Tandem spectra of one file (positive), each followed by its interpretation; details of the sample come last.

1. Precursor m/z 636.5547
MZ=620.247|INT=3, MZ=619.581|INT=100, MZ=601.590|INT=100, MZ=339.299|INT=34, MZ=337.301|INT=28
Likely inorganic or metal-containing ion. Estimated probability 0.80. Elutes at 1359 s.

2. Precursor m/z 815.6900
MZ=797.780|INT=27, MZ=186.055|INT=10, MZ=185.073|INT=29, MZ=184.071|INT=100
Ion formula probably C47H94N2O6P+. What was isolated is the M+2 isotope of that ion. Elutes at 1405 s.

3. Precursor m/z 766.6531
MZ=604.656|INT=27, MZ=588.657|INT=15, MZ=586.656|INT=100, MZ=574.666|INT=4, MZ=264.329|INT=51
Composition C46H88NO7+; not identified further. This scan alone may not settle the call. Elutes at 1416 s.

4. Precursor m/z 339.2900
MZ=339.289|INT=100 <C21H39O3+ precursor>, MZ=265.253|INT=6 <C18H33O+ (C3H6O2 lost)>, MZ=247.242|INT=5 <C18H31+ (C3H8O3 lost)>, MZ=149.133|INT=9 <C11H17+ (C10H22O3 lost)>, MZ=135.117|INT=15 <C10H15+>, MZ=123.117|INT=6 <C9H15+>, MZ=121.101|INT=17 <C9H13+>, MZ=111.117|INT=7 <C8H15+>, MZ=111.080|INT=4 <C7H11O+>, MZ=109.101|INT=14 <C8H13+>, MZ=107.085|INT=5 <C8H11+>, MZ=97.101|INT=14 <C7H13+>, MZ=95.085|INT=18 <C7H11+>, MZ=93.070|INT=5 <C7H9+>
Likely formula C21H40O4 ([M+H-H2O]+, ion C21H39O3+). Estimated probability 0.84. Elutes at 1356 s.

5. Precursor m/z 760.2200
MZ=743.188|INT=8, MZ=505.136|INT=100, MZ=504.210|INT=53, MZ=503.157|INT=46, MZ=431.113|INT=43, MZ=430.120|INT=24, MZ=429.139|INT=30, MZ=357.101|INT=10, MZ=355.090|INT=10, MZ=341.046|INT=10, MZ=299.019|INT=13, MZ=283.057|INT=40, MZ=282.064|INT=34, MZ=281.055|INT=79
Likely siloxane background ion. This scan alone may not settle the call. Estimated probability 0.93. Elutes at 1369 s.

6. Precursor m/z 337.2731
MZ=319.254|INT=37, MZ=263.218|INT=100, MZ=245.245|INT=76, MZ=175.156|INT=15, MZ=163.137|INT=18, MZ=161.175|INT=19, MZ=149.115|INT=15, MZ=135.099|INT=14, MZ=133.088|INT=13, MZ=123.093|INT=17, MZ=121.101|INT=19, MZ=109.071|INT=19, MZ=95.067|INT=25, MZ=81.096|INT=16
Low-mass fragments fit 121.101 C9H13+. Elutes at 1355 s.

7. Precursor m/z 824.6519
MZ=795.352|INT=5, MZ=794.550|INT=4, MZ=765.652|INT=49 <C47H90O5P+ (CHNO2 lost)>, MZ=764.673|INT=24, MZ=641.645|INT=4, MZ=184.049|INT=100
Ion formula probably C48H91NO7P+. This scan alone may not settle the call. Estimated probability 0.83. Elutes at 1348 s.

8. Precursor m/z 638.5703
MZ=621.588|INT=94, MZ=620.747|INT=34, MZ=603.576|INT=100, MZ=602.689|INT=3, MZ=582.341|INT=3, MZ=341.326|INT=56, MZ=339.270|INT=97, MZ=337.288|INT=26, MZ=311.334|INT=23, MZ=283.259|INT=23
Ion formula probably C39H76NO5+. Elutes at 1414 s.

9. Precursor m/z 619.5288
MZ=619.529|INT=100 <C39H71O5+ precursor>, MZ=601.519|INT=46 <C39H69O4+ (H2O lost)>, MZ=545.493|INT=59 <C36H65O3+ (C3H6O2 lost)>, MZ=527.482|INT=62 <C36H63O2+ (C3H8O3 lost)>, MZ=509.472|INT=10 <C36H61O+ (C3H10O4 lost)>, MZ=337.274|INT=9 <C21H37O3+>, MZ=263.237|INT=9 <C18H31O+>, MZ=149.133|INT=10 <C11H17+>, MZ=135.117|INT=12 <C10H15+>, MZ=123.117|INT=12 <C9H15+>, MZ=121.101|INT=13 <C9H13+>, MZ=109.101|INT=18 <C8H13+>, MZ=97.101|INT=14 <C7H13+>, MZ=95.085|INT=19 <C7H11+>
Ion formula probably C39H71O5+. Elutes at 1355 s.

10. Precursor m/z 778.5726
MZ=760.676|INT=19, MZ=734.654|INT=7, MZ=654.648|INT=5, MZ=653.658|INT=6, MZ=420.366|INT=9, MZ=392.331|INT=100 <C28H42N+>, MZ=387.349|INT=29 <C26H45NO+•>
Ion formula probably C45H81NO7P+. This scan alone may not settle the call. Estimated probability 0.80. Elutes at 1348 s.

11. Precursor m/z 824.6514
MZ=765.656|INT=7, MZ=764.675|INT=16, MZ=184.059|INT=100 <C8H10NO4+>
Tentatively the lipid PC O-40:4 (C48H90NO7P, [M+H]+). This scan alone may not settle the call. Estimated probability 0.67. Elutes at 1381 s.

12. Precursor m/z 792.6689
MZ=614.624|INT=4 <C42H80NO+ (C6H10O6 lost)>, MZ=282.279|INT=13 <C18H36NO+>, MZ=265.272|INT=10, MZ=264.268|INT=100 <C18H34N+>, MZ=252.269|INT=13 <C17H34N+>
Likely the lipid HexCer 42:2;O2 (C48H91NO8, [M+H-H2O]+). Estimated probability 0.82. Elutes at 1411 s.

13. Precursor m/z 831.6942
MZ=184.073|INT=100 <C5H15NO4P+>, MZ=125.000|INT=4
Likely formula C47H95N2O7P ([M+H]+, ion C47H96N2O7P+). Estimated probability 0.83. Elutes at 1356 s.

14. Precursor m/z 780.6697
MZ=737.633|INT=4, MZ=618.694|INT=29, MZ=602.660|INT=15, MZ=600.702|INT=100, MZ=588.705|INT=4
Composition C47H90NO7+; not identified further. This scan alone may not settle the call. Much of the strong signal is not assigned to this ion. Elutes at 1443 s.

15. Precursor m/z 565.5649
MZ=327.337|INT=33 <C20H43N2O+>, MZ=310.310|INT=100 <C20H40NO+>, MZ=309.326|INT=23 <C20H41N2+>, MZ=299.306|INT=34 <C18H39N2O+>, MZ=282.279|INT=99 <C18H36NO+>, MZ=281.295|INT=23 <C18H37N2+>
Likely N-[2-(hexadecanoylamino)ethyl]octadecanamide, CCCCCCCCCCCCCCCCCC(=O)NCCNC(=O)CCCCCCCCCCCCCCC or a close isomer (C36H72N2O2, [M+H]+). Estimated probability 0.73. Elutes at 1373 s.
Structure candidates for C36H72N2O2 [M+H]+, most likely first: N-[2-(hexadecanoylamino)ethyl]octadecanamide, CCCCCCCCCCCCCCCCCC(=O)NCCNC(=O)CCCCCCCCCCCCCCC (0.73) | other (0.27)

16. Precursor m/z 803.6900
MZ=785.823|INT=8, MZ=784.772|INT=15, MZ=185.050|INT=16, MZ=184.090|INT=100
Ion formula probably C46H94N2O6P+. What was isolated is the M+2 isotope of that ion. Elutes at 1434 s.

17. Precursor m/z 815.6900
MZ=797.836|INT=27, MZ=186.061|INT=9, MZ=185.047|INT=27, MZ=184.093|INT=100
Ion formula probably C47H94N2O6P+. What was isolated is the M+2 isotope of that ion. Elutes at 1396 s.

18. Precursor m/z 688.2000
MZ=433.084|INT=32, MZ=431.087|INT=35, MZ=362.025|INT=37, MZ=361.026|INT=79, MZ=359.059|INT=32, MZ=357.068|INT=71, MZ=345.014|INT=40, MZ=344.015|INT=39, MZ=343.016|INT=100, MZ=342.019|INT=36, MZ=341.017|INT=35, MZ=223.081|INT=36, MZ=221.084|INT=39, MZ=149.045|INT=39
Unassigned. Elutes at 1311 s.

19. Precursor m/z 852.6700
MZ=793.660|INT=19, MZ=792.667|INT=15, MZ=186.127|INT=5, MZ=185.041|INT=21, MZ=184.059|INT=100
Ion formula probably C50H93NO7P+. What was isolated is the M+2 isotope of that ion. Elutes at 1378 s.

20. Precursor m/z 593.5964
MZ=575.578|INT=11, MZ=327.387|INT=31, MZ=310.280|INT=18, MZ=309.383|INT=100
Ion formula probably C38H77N2O2+. This scan alone may not settle the call. Much of the strong signal is not assigned to this ion. Elutes at 1439 s.

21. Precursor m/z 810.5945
MZ=810.598|INT=10 <C44H86NNaO8P+ precursor>, MZ=752.530|INT=7, MZ=751.523|INT=24 <C41H77NaO8P+ (C3H9N lost)>, MZ=628.536|INT=18, MZ=627.531|INT=72, MZ=606.554|INT=11, MZ=605.550|INT=47 <C39H73O4+>, MZ=467.253|INT=6 <C23H41NaO6P+>, MZ=184.073|INT=62, MZ=146.982|INT=100 <C2H5NaO4P+>
Ion formula probably C44H86NNaO8P+. This scan alone may not settle the call. Estimated probability 0.89. Elutes at 1324 s.

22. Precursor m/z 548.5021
MZ=530.527|INT=7, MZ=456.442|INT=5 <C28H58NO3+ (C7H8 lost)>, MZ=417.822|INT=4, MZ=405.700|INT=4, MZ=375.186|INT=4, MZ=216.140|INT=4, MZ=167.070|INT=9 <C9H11O3+>, MZ=163.112|INT=12 <C11H15O+>, MZ=149.060|INT=60 <C9H9O2+>, MZ=109.995|INT=5, MZ=107.049|INT=100 <C7H7O+>, MZ=102.140|INT=4, MZ=99.044|INT=5 <C5H7O2+>, MZ=97.064|INT=6 <C6H9O+>
Likely Irganox 1076, CCCCCCCCCCCCCCCCCCOC(=O)CCc1cc(C(C)(C)C)c(O)c(C(C)(C)C)c1 or a close isomer (C35H62O3, [M+NH4]+). Estimated probability 0.78. Elutes at 1409 s.
Structure candidates for C35H62O3 [M+NH4]+, most likely first: Irganox 1076, CCCCCCCCCCCCCCCCCCOC(=O)CCc1cc(C(C)(C)C)c(O)c(C(C)(C)C)c1 (0.78) | other (0.22)

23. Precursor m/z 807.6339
MZ=748.561|INT=31 <C42H80NNaO6P+ (C3H9N lost)>, MZ=624.568|INT=100, MZ=146.982|INT=12 <C2H5NaO4P+>
Tentatively the lipid SM 40:2;O2 (C45H89N2O6P, [M+Na]+). Estimated probability 0.51. Elutes at 1347 s.

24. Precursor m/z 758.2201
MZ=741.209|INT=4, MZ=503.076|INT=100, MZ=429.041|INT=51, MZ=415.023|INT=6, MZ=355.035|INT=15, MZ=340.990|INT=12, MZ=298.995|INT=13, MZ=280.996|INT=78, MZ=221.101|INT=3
Likely siloxane background ion. This scan alone may not settle the call. Estimated probability 0.93. Elutes at 1368 s.

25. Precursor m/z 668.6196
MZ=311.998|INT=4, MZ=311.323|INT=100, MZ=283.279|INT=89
Ion formula probably C41H82NO5+. This scan alone may not settle the call. Much of the strong signal is not assigned to this ion. Elutes at 1421 s.

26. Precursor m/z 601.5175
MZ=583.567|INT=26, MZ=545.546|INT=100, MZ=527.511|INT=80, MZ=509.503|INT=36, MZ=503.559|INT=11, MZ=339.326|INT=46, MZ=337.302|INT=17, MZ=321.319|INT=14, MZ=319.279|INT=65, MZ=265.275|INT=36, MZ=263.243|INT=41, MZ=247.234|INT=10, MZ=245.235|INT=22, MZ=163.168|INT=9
Ion formula probably C39H69O4+. This scan alone may not settle the call. Elutes at 1352 s.

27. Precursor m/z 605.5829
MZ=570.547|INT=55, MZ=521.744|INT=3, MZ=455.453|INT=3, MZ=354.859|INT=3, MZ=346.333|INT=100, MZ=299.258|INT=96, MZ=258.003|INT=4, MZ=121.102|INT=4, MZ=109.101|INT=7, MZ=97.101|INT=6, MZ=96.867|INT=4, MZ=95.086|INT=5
Likely inorganic or metal-containing ion. This scan alone may not settle the call. Estimated probability 0.78. Elutes at 1364 s.

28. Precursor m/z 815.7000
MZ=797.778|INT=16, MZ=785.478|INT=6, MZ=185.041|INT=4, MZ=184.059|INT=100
Composition C47H96N2O6P+; not identified further. This scan alone may not settle the call. Elutes at 1433 s.

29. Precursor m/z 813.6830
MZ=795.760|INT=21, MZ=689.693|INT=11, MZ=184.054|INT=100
Ion formula probably C47H94N2O6P+. This scan alone may not settle the call. Elutes at 1381 s.

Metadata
Acquired on: LTQ Velos ETD
Run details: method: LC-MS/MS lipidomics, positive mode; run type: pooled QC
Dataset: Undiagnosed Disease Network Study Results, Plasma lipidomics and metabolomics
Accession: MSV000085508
